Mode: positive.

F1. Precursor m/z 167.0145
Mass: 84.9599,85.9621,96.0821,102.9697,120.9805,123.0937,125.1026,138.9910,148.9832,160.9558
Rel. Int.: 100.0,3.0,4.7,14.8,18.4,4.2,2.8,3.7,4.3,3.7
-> Reads as inorganic or metal-containing ion. Estimated probability 0.80. Elutes at 616 s.

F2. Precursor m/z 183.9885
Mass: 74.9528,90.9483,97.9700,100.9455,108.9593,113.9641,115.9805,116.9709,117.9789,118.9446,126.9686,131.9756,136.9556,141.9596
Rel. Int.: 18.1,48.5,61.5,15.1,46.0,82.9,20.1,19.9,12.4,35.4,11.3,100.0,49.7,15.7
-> Reads as inorganic or metal-containing ion. Estimated probability 0.80. Elutes at 613 s.

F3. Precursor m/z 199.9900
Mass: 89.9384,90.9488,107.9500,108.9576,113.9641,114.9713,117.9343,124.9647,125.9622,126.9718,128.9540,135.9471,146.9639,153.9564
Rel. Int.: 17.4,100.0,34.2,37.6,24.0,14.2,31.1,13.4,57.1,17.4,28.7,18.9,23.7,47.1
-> Reads as inorganic or metal-containing ion. This scan alone may not settle the call. Estimated probability 0.68. Elutes at 612 s.

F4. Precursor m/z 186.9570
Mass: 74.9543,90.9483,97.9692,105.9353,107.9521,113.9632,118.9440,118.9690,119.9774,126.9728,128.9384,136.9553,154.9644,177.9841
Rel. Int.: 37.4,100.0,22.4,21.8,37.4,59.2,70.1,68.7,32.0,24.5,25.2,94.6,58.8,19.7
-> Reads as inorganic or metal-containing ion. This scan alone may not settle the call. Estimated probability 0.78. Elutes at 609 s.

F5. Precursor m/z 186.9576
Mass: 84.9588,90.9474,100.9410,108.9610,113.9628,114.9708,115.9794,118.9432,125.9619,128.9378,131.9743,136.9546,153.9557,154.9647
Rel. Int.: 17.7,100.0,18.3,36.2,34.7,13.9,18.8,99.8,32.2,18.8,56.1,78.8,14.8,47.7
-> Reads as inorganic or metal-containing ion. Estimated probability 0.80. Elutes at 611 s.

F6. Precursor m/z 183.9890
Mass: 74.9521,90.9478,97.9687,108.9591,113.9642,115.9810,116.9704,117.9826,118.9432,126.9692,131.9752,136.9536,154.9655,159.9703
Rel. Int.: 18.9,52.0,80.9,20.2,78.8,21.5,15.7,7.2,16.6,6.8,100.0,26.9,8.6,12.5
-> Reads as inorganic or metal-containing ion. Estimated probability 0.80. Elutes at 612 s.

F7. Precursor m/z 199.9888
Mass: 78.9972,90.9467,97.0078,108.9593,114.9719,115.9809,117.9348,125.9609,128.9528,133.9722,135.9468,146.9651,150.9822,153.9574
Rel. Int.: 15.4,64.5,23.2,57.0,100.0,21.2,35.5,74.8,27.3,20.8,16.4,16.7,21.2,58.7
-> Reads as inorganic or metal-containing ion. This scan alone may not settle the call. Estimated probability 0.78. Elutes at 610 s.

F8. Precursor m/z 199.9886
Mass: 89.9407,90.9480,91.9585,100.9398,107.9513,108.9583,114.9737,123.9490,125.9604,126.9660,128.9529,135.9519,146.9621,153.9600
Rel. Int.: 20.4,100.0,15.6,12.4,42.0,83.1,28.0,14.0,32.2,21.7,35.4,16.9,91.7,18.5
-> Reads as inorganic or metal-containing ion. This scan alone may not settle the call. Estimated probability 0.78. Elutes at 615 s.

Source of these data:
Sample origin: Mus musculus
Instrument: maXis
This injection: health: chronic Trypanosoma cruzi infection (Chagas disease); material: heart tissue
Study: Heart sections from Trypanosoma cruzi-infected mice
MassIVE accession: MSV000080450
